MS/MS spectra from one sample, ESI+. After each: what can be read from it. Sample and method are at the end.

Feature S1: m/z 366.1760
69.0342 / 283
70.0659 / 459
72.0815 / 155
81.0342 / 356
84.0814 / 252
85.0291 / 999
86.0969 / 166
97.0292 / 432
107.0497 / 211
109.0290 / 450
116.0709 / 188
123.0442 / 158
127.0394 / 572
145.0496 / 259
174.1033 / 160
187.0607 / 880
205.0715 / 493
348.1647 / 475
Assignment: Ion formula probably C15H28NO9+. (p = 0.67). Observed at 1.4 min.
Assigned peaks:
69.0342 = C4H5O+
81.0342 = C5H5O+
85.0291 = C4H5O2+
97.0292 = C5H5O2+
107.0497 = C7H7O+
109.0290 = C6H5O2+
123.0442 = C7H7O2+
127.0394 = C6H7O3+
145.0496 = C6H9O4+
187.0607 = C8H11O5+
205.0715 = C8H13O6+

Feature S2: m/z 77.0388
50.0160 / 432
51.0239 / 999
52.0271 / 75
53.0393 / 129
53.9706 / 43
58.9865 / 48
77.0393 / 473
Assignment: Tentatively Phenol, Oc1ccccc1 (C6H6O, [M+H-H2O]+). (p = 0.60). Observed at 1.4 min.
Structure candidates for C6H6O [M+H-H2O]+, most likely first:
Phenol, Oc1ccccc1 0.60
none of these 0.40
Assigned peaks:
50.0160 = C4H2+•
51.0239 = C4H3+ (C2H2 lost)
77.0393 = C6H5+ precursor

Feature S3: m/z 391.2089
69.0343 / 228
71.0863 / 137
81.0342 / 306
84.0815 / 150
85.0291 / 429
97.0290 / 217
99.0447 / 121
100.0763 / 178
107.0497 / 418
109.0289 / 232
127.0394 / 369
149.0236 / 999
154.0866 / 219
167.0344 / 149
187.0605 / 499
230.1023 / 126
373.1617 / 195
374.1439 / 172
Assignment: By mass alone: 154.0866 C8H12NO2+, 149.0236 C8H5O3+, 127.0394 C6H7O3+, 109.0289 C6H5O2+, 107.0497 C7H7O+, 100.0763 C5H10NO+, 99.0447 C5H7O2+, 97.0290 C5H5O2+, 85.0291 C4H5O2+, 84.0815 C5H10N+, 81.0342 C5H5O+, 71.0863 C5H11+. Often a marker: 149.0236 (phthalate); isomers are possible. Observed at 1.0 min.

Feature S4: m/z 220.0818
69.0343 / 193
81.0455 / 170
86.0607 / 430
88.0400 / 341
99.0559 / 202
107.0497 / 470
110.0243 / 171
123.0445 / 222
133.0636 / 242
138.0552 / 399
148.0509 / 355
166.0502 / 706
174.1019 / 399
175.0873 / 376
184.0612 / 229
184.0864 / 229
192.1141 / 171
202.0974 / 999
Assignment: Ion formula probably C8H14NO6+. Observed at 1.3 min.

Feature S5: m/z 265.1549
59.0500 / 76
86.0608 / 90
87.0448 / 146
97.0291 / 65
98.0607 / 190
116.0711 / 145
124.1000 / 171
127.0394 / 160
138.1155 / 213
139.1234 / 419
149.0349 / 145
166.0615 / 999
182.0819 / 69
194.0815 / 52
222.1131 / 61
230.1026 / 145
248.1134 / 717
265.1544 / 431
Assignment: Ion formula probably C14H21N2O3+. Another ion of the same compound would help confirm this. Observed at 1.3 min.

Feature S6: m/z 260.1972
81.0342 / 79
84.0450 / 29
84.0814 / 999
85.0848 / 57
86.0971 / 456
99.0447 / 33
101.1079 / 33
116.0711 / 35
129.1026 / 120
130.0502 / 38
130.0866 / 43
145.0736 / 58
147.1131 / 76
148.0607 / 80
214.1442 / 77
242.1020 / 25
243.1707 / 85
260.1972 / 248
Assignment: Tentatively H-Lys-Leu-OH, CC(C)CC(NC(=O)C(N)CCCCN)C(=O)O or a related isomer (C12H25N3O3, [M+H]+). (p = 0.54). Observed at 1.5 min.
Structure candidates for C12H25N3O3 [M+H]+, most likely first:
H-Lys-Leu-OH, CC(C)CC(NC(=O)C(N)CCCCN)C(=O)O 0.54
Lysyl-Isoleucine, CCC(C)C(NC(=O)C(N)CCCCN)C(=O)O 0.04
none of these 0.42
Assigned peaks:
81.0342 = C5H5O+
84.0814 = C5H10N+
86.0971 = C5H12N+
129.1026 = C6H13N2O+
130.0866 = C6H12NO2+
147.1131 = C6H15N2O2+
214.1442 = C11H20NO3+ (CH6N2 lost)
243.1707 = C12H23N2O3+ (NH3 lost)
260.1972 = C12H26N3O3+ precursor

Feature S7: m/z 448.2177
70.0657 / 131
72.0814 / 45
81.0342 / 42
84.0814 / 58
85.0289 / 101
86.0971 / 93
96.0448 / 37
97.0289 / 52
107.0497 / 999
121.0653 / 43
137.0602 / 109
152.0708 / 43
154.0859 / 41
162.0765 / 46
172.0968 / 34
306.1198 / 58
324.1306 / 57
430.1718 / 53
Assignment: Ion formula probably C20H34NO10+. (p = 0.58). Observed at 1.4 min.
Assigned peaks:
81.0342 = C5H5O+
85.0289 = C4H5O2+
97.0289 = C5H5O2+
107.0497 = C7H7O+
121.0653 = C8H9O+
137.0602 = C8H9O2+
152.0708 = C8H10NO2+
162.0765 = C6H12NO4+
306.1198 = C12H20NO8+
324.1306 = C12H22NO9+

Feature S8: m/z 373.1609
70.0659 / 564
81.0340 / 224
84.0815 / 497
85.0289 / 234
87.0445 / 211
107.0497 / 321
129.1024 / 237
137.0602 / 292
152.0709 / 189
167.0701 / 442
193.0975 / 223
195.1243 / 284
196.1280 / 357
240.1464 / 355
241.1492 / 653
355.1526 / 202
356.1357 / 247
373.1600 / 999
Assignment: Ion formula probably C16H25N2O8+. Another ion of the same compound would help confirm this. (p = 0.53). Observed at 1.3 min.
Assigned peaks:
70.0659 = C4H8N+
81.0340 = C5H5O+
84.0815 = C5H10N+
85.0289 = C4H5O2+
87.0445 = C4H7O2+
107.0497 = C7H7O+
129.1024 = C6H13N2O+
137.0602 = C8H9O2+
152.0709 = C8H10NO2+
167.0701 = C9H11O3+
193.0975 = C10H13N2O2+
195.1243 = C8H19O5+
355.1526 = C16H23N2O7+ (H2O lost)
356.1357 = C16H22NO8+ (NH3 lost)
373.1600 = C16H25N2O8+ precursor

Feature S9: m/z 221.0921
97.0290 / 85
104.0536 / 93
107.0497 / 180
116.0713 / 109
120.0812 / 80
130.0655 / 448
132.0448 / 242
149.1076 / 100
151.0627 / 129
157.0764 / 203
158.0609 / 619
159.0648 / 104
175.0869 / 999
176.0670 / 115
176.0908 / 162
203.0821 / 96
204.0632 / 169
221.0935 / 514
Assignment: Likely formula C11H12N2O3 ([M+H]+, ion C11H13N2O3+). A better scan would help confirm this. (p = 0.78). Observed at 1.2 min.
Structure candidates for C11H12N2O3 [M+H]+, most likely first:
Oxindolylalanine, NC(CC1C(=O)Nc2ccccc21)C(=O)O 0.18
5-hydroxy-l-tryptophan, NC(Cc1c[nH]c2ccc(O)cc12)C(=O)O 0.12
2-(cyanomethylamino)-3-(4-hydroxyphenyl)propanoic acid, N#CCNC(Cc1ccc(O)cc1)C(=O)O 0.03
none of these 0.67
Assigned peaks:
97.0290 = C5H5O2+
107.0497 = C7H7O+
116.0713 = C5H10NO2+
120.0812 = C8H10N+
130.0655 = C9H8N+ (C2H5NO3 lost)
132.0448 = C8H6NO+ (C3H7NO2 lost)
149.1076 = C9H13N2+ (C2O3 lost)
151.0627 = C8H9NO2+•
157.0764 = C10H9N2+ (CH2O2 + H2O lost)
158.0609 = C10H8NO+ (CH5NO2 lost)
175.0869 = C10H11N2O+ (CH2O2 lost)
203.0821 = C11H11N2O2+ (H2O lost)
221.0935 = C11H13N2O3+ precursor

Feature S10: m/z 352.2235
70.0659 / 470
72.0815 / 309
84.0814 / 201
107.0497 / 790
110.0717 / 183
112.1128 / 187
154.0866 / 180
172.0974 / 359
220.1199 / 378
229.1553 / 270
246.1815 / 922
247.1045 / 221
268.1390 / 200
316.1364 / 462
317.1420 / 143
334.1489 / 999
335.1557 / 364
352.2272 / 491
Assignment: Ion formula probably C18H30N3O4+. The call may need more than this one scan. (p = 0.52). Observed at 1.1 min.
Structure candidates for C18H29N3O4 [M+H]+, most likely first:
CC(=O)NCCCCNCCCNC(=O)CCc1ccc(O)c(O)c1 (in silico) 0.07
CC(=O)NCCCNCCCCNC(=O)CCc1ccc(O)c(O)c1 (in silico) 0.03
none of these 0.90
Assigned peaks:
70.0659 = C4H8N+
72.0815 = C4H10N+
84.0814 = C5H10N+
107.0497 = C7H7O+
110.0717 = C5H8N3+
112.1128 = C7H14N+
154.0866 = C8H12NO2+
172.0974 = C8H14NO3+
229.1553 = C11H21N2O3+
246.1815 = C11H24N3O3+
352.2272 = C18H30N3O4+ precursor

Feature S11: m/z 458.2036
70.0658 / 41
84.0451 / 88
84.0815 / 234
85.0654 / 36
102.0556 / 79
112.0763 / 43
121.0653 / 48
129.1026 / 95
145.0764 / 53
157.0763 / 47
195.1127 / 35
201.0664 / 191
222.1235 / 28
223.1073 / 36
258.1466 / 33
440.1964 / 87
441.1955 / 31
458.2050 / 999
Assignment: Formula candidates: C22H28N5O6+ (score 0.68, explains 83%). Top candidate: [M+H]+ of C22H27N5O6. Assuming C22H28N5O6+: peaks explained: 258.1466 C11H20N3O4+, 201.0664 C11H9N2O2+, 157.0763 C10H9N2+, 145.0764 C9H9N2+, 129.1026 C6H13N2O+, 121.0653 C8H9O+, 112.0763 C6H10NO+, 102.0556 C4H8NO2+, 85.0654 C5H9O+, 84.0815 C5H10N+, 84.0451 C4H6NO+, 70.0658 C4H8N+. Observed at 1.4 min.

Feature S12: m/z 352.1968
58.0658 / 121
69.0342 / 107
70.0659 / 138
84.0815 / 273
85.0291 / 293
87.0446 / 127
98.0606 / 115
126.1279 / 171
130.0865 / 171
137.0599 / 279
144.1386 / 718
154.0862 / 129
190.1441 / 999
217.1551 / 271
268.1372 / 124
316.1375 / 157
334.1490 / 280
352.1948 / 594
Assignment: Neutral losses: C6H10O5 to 190.1441. Formula candidates: C15H30NO8+ (score 0.77, explains 69%). Assuming C15H30NO8+: assigned ions: 190.1441 C9H20NO3+, 154.0862 C8H12NO2+, 137.0599 C8H9O2+, 87.0446 C4H7O2+, 85.0291 C4H5O2+, 69.0342 C4H5O+. Observed at 1.4 min.

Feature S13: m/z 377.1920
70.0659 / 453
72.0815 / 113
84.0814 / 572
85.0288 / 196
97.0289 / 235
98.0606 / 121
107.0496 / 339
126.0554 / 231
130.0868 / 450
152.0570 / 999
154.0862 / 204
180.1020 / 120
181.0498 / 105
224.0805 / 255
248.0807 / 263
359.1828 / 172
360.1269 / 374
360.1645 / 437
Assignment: Ion formula probably C16H29N2O8+. A better scan would help confirm this. (p = 0.77). Observed at 1.2 min.
Assigned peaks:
70.0659 = C4H8N+
72.0815 = C4H10N+
84.0814 = C5H10N+
85.0288 = C4H5O2+
97.0289 = C5H5O2+
98.0606 = C5H8NO+
107.0496 = C7H7O+
126.0554 = C6H8NO2+
130.0868 = C6H12NO2+
152.0570 = C4H10NO5+
154.0862 = C8H12NO2+
180.1020 = C10H14NO2+
181.0498 = C9H9O4+
359.1828 = C16H27N2O7+ (H2O lost)

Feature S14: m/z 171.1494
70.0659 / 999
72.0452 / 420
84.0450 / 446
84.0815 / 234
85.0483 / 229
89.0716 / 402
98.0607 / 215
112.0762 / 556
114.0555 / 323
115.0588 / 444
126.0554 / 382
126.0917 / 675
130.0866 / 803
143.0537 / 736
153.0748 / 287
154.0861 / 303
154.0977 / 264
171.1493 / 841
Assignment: Ion formula probably C9H19N2O+. (p = 0.65). Observed at 1.2 min.
Assigned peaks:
70.0659 = C4H8N+
72.0452 = C3H6NO+ (C6H13N lost)
84.0450 = C4H6NO+ (C5H13N lost)
84.0815 = C5H10N+ (C4H9NO lost)
89.0716 = C3H9N2O+ (C6H10 lost)
98.0607 = C5H8NO+ (C4H11N lost)
112.0762 = C6H10NO+ (C3H9N lost)
126.0917 = C7H12NO+ (C2H7N lost)
171.1493 = C9H19N2O+ precursor

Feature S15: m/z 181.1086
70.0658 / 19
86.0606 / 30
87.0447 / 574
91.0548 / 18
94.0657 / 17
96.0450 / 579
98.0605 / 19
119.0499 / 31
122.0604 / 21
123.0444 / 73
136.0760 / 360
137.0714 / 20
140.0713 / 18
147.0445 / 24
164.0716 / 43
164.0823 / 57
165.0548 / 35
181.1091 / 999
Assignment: Ion formula probably C8H13N4O+. Observed at 1.0 min.

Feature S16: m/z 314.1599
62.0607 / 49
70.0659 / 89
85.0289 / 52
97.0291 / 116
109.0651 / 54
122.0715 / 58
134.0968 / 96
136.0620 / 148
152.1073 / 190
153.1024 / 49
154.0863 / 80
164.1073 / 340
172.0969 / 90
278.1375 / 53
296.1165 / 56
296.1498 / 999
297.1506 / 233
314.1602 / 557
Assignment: Likely formula C15H23NO6 ([M+H]+, ion C15H24NO6+). (p = 0.85). Observed at 1.2 min.
Assigned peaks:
62.0607 = C2H8NO+
70.0659 = C4H8N+
85.0289 = C4H5O2+
97.0291 = C5H5O2+
109.0651 = C7H9O+
134.0968 = C9H12N+
136.0620 = C4H10NO4+
152.1073 = C9H14NO+
154.0863 = C8H12NO2+
164.1073 = C10H14NO+
172.0969 = C8H14NO3+
296.1498 = C15H22NO5+ (H2O lost)
314.1602 = C15H24NO6+ precursor

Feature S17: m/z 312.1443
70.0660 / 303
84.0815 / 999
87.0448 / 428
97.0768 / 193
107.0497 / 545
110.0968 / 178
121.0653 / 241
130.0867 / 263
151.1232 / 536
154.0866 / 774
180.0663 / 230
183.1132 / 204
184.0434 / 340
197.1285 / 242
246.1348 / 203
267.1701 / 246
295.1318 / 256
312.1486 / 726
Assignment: Formula candidates: C15H22NO6+ (score 0.61, explains 62%). Assuming C15H22NO6+: fragments: 246.1348 C11H20NO5+, 180.0663 C9H10NO3+, 154.0866 C8H12NO2+, 130.0867 C6H12NO2+, 121.0653 C8H9O+, 110.0968 C7H12N+, 107.0497 C7H7O+, 87.0448 C4H7O2+, 84.0815 C5H10N+, 70.0660 C4H8N+. Observed at 1.3 min.

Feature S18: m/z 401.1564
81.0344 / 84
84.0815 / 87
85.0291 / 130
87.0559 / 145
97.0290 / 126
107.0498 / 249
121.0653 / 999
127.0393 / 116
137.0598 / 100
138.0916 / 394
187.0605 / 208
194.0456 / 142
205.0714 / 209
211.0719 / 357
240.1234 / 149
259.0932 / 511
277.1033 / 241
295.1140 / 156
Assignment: Ion formula probably C17H25N2O9+. (p = 0.65). Observed at 1.3 min.
Assigned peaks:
81.0344 = C5H5O+
84.0815 = C5H10N+
85.0291 = C4H5O2+
87.0559 = C3H7N2O+
97.0290 = C5H5O2+
107.0498 = C7H7O+
121.0653 = C8H9O+
127.0393 = C6H7O3+
137.0598 = C8H9O2+
138.0916 = C8H12NO+
187.0605 = C8H11O5+
194.0456 = C9H8NO4+
205.0714 = C8H13O6+
211.0719 = C9H11N2O4+
240.1234 = C12H18NO4+
259.0932 = C10H15N2O6+
277.1033 = C10H17N2O7+
295.1140 = C10H19N2O8+

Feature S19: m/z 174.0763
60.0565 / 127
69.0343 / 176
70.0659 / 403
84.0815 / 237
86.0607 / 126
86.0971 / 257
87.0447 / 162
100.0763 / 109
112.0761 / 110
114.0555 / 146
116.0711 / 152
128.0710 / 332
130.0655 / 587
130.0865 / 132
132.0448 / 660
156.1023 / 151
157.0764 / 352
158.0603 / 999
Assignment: Likely formula C7H11NO4 ([M+H]+, ion C7H12NO4+). Much of the strong signal is not assigned to this ion. Observed at 1.5 min.

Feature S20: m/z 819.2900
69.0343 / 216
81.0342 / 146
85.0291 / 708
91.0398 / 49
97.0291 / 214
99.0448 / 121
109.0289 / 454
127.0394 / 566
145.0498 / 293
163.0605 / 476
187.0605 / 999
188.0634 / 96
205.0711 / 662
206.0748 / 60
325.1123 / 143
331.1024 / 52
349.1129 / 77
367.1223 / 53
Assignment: By mass alone: 163.0605 C6H11O5+, 127.0394 C6H7O3+, 109.0289 C6H5O2+, 99.0448 C5H7O2+, 97.0291 C5H5O2+, 85.0291 C4H5O2+, 81.0342 C5H5O+. Often a marker: 163.0605 (hexose oxonium); isomers are possible. Observed at 1.3 min.

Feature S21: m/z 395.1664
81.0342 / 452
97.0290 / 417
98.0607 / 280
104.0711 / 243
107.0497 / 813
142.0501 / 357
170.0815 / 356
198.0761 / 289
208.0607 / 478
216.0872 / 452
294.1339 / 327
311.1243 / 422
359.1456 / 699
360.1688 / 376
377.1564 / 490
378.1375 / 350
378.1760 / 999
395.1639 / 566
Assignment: Neutral losses: H2O to 377.1564, 2 H2O to 359.1456. By mass alone: 170.0815 C8H12NO3+, 142.0501 C6H8NO3+, 107.0497 C7H7O+, 104.0711 C4H10NO2+, 98.0607 C5H8NO+, 97.0290 C5H5O2+, 81.0342 C5H5O+. Observed at 1.1 min.

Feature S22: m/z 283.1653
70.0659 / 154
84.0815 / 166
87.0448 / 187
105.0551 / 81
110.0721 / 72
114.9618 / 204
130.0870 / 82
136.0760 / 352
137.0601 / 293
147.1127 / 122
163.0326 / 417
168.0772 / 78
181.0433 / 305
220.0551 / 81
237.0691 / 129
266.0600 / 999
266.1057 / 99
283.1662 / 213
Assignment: Ion formula probably C14H23N2O4+. A better scan would help confirm this. Observed at 1.1 min.

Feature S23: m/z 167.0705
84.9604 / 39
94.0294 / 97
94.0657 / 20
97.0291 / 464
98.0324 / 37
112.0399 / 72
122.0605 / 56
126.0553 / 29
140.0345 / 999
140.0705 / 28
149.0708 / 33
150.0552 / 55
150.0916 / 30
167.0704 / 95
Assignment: Ion formula C9H11O3+; adduct and structure open. May be an in-source fragment. Much of the strong signal is not assigned to this ion. Observed at 1.4 min.

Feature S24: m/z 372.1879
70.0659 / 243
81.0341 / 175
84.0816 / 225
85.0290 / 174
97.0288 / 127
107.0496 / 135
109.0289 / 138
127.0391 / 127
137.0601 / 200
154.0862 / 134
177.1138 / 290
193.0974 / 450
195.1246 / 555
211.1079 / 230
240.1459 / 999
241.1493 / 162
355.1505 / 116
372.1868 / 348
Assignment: Neutral losses: C5H8O4 to 240.1459. By mass alone: 127.0391 C6H7O3+, 109.0289 C6H5O2+, 107.0496 C7H7O+, 97.0288 C5H5O2+, 85.0290 C4H5O2+, 84.0816 C5H10N+, 81.0341 C5H5O+. Often a marker: 84.0816 (lysine or pipecolate immonium); isomers are possible. Observed at 1.3 min.

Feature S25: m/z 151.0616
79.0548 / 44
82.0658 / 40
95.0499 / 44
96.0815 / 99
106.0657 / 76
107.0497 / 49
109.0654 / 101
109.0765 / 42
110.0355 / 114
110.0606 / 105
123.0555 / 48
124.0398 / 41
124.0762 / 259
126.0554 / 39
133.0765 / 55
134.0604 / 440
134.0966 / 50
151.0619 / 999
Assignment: Ion formula probably C6H7N4O+. Observed at 1.3 min.

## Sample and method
Source: Cyrtopodium glutiniferum
Mass spectrometer: Q Exactive Plus
Preparation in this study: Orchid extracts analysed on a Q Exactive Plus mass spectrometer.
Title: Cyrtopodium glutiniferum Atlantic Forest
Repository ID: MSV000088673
